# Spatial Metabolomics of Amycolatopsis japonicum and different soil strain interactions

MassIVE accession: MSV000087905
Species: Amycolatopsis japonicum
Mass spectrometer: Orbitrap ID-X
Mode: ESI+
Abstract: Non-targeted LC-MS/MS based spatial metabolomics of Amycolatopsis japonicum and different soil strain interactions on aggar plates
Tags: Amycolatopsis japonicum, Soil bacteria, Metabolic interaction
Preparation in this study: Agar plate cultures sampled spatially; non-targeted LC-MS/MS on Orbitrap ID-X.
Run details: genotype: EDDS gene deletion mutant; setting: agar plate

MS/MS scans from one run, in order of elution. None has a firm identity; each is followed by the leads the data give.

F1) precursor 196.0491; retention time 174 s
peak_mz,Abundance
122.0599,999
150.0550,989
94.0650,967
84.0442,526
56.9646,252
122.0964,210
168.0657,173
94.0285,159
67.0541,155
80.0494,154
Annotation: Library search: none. Formula: undetermined. By mass alone: 122.0599 C7H8NO+, 94.0285 C5H4NO+, 84.0442 C4H6NO+, 80.0494 C5H6N+.

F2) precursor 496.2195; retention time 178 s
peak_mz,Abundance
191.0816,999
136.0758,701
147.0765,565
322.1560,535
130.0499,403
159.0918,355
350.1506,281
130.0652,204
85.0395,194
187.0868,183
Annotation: Likely NC(=O)CCC(NC(=O)C(Cc1c[nH]c2ccccc12)NC(=O)C(N)Cc1ccc(O)cc1)C(=O)O or a close isomer (C25H29N5O6, [M+H]+). (p = 0.81).
Assigned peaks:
85.0395 C3H5N2O+
130.0499 C5H8NO3+
130.0652 C9H8N+
136.0758 C8H10NO+
147.0765 C5H11N2O3+
159.0918 C10H11N2+
187.0868 C11H11N2O+
191.0816 C10H11N2O2+
322.1560 C21H22O3+•
350.1506 C20H20N3O3+
Structure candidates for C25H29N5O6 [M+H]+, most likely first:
NC(=O)CCC(NC(=O)C(Cc1c[nH]c2ccccc12)NC(=O)C(N)Cc1ccc(O)cc1)C(=O)O (0.81)
other (0.19)

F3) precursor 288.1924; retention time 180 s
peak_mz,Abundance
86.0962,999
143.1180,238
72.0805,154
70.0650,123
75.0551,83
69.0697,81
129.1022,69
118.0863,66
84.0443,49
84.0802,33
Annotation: Tentatively Ile-Gly-Val, CCC(C)C(N)C(=O)NCC(=O)NC(C(=O)O)C(C)C or a related isomer (C13H25N3O4, [M+H]+). Class: Polypeptides. (p = 0.54).
Assigned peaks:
69.0697 C5H9+
70.0650 C4H8N+
72.0805 C4H10N+
75.0551 C2H7N2O+
84.0443 C4H6NO+
86.0962 C5H12N+
118.0863 C5H12NO2+
129.1022 C6H13N2O+
143.1180 C7H15N2O+
Structure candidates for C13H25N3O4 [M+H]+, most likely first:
Ile-Gly-Val, CCC(C)C(N)C(=O)NCC(=O)NC(C(=O)O)C(C)C (0.54)
Leu-Gly-Val, CC(C)CC(N)C(=O)NCC(=O)NC(C(=O)O)C(C)C (0.06)
other (0.40)

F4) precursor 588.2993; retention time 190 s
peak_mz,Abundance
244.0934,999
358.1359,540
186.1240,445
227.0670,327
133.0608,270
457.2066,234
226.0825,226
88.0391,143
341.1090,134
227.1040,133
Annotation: Tentative composition C24H42N7O10+. This spectrum alone may not be enough to confirm it. (p = 0.59).
Assigned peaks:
88.0391 C3H6NO2+
133.0608 C4H9N2O3+
186.1240 C8H16N3O2+
227.1040 C11H11N6+
341.1090 C13H17N4O7+
358.1359 C13H20N5O7+

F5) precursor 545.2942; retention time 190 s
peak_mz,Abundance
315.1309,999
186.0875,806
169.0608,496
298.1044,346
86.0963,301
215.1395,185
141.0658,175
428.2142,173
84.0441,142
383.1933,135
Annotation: Tentative composition C23H41N6O9+. (p = 0.61).
Assigned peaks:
84.0441 C4H6NO+
86.0963 C5H12N+
141.0658 C6H9N2O2+
169.0608 C7H9N2O3+
186.0875 C7H12N3O3+
215.1395 C10H19N2O3+
298.1044 C14H18O7+•
315.1309 C14H21NO7+•
383.1933 C17H27N4O6+
428.2142 C18H30N5O7+

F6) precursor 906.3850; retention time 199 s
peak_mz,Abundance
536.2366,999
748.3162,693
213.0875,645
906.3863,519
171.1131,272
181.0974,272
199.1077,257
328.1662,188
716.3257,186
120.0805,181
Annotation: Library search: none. Formula: undetermined. By mass alone: 171.1131 C8H15N2O2+, 120.0805 C8H10N+.

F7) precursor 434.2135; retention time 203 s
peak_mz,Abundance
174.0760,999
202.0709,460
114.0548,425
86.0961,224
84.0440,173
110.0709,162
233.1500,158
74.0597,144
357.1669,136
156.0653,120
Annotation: Tentative composition C18H32N3O9+. (p = 0.61).
Assigned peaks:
74.0597 C3H8NO+
84.0440 C4H6NO+
86.0961 C5H12N+
110.0709 C5H8N3+
114.0548 C5H8NO2+
156.0653 C7H10NO3+
174.0760 C7H12NO4+
202.0709 C8H12NO5+
233.1500 C10H21N2O4+

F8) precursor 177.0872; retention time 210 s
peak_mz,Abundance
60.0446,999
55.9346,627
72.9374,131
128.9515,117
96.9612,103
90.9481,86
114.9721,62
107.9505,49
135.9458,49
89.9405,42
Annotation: Tentatively H-ser-ala-oh, CC(NC(=O)C(N)CO)C(=O)O or a related isomer (C6H12N2O4, [M+H]+). (p = 0.59).
Assigned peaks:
60.0446 C2H6NO+
Structure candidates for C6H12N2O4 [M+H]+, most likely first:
H-ser-ala-oh, CC(NC(=O)C(N)CO)C(=O)O (0.59)
other (0.41)

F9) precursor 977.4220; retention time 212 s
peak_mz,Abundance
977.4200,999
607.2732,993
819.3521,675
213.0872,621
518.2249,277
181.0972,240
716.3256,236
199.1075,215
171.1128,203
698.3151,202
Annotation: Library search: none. Formula: undetermined. By mass alone: 171.1128 C8H15N2O2+.

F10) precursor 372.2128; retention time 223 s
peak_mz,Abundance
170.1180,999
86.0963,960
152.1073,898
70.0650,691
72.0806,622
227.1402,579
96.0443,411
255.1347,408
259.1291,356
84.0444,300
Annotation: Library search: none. Tentative formulas, best first: C17H30N3O6+ (score 0.12, explains 84%). By mass alone: 170.1180 C9H16NO2+, 152.1073 C9H14NO+, 96.0443 C5H6NO+, 86.0963 C5H12N+, 84.0444 C4H6NO+, 72.0806 C4H10N+, 70.0650 C4H8N+.

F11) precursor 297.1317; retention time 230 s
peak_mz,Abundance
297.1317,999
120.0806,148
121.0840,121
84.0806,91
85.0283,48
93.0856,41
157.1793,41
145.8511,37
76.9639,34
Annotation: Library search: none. Formula: undetermined. By mass alone: 120.0806 C8H10N+, 85.0283 C4H5O2+, 84.0806 C5H10N+.

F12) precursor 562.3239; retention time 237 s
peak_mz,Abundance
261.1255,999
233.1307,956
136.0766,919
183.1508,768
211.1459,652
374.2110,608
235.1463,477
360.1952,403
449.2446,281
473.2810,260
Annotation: Ion C28H44N5O7+, likely [M+H]+ of C28H43N5O7; structure open.

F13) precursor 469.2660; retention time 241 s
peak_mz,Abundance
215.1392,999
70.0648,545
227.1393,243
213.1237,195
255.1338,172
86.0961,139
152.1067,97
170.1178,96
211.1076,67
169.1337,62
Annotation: Ion C22H37N4O7+, likely [M+H]+ of C22H36N4O7; structure open. (p = 0.85).
Assigned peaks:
70.0648 C4H8N+
86.0961 C5H12N+
152.1067 C9H14NO+
169.1337 C9H17N2O+
170.1178 C9H16NO2+
211.1076 C10H15N2O3+
213.1237 C10H17N2O3+
215.1392 C10H19N2O3+
227.1393 C11H19N2O3+
255.1338 C12H19N2O4+

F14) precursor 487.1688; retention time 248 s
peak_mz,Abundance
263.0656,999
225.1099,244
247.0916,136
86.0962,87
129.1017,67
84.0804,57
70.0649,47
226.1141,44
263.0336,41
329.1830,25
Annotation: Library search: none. Tentative formulas, best first: C22H28N2NaO9+ (score 0.28, explains 86%); C20H23N8O7+ (score 0.12, explains 90%). By mass alone: 129.1017 C6H13N2O+, 86.0962 C5H12N+, 84.0804 C5H10N+.

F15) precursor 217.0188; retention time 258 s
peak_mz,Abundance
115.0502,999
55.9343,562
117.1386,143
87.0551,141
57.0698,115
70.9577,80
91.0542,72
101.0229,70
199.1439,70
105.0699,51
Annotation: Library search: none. Formula: undetermined.
